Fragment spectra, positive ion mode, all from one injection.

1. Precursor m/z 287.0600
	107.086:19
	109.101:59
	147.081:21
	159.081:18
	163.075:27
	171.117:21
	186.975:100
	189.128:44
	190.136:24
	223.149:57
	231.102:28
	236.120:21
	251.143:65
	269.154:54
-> Fragments with one fitting formula: 109.101 C8H13+, 107.086 C8H11+. RT 8.5 min.

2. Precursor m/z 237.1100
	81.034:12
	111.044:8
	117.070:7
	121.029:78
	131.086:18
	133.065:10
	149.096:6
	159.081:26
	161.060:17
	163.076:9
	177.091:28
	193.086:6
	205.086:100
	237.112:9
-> Ion formula probably C11H18NaO4+. The call may need more than this one scan. RT 8.5 min.
Fragment ions: 237.112 precursor; 177.091 C11H13O2+ (loss of H5NaO2); 163.076 C10H11O2+ (loss of CH7NaO2); 159.081 C11H11O+ (loss of H7NaO3); 149.096 C10H13O+ (loss of CH5NaO3); 133.065 C9H9O+; 131.086 C10H11+; 121.029 C7H5O2+; 117.070 C9H9+; 111.044 C6H7O2+; 81.034 C5H5O+

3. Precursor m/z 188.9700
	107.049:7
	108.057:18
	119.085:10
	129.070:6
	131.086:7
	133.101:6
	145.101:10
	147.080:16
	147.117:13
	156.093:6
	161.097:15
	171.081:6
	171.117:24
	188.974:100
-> Unassigned. RT 8.5 min.

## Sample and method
Organism or sample type: Pseudo-nitzschia delicatissima
MS platform: Q-Exactive
Preparation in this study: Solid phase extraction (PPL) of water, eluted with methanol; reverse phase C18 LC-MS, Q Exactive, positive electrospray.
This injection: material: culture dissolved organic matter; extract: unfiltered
Project: Pseudonitzschia Metabolomes
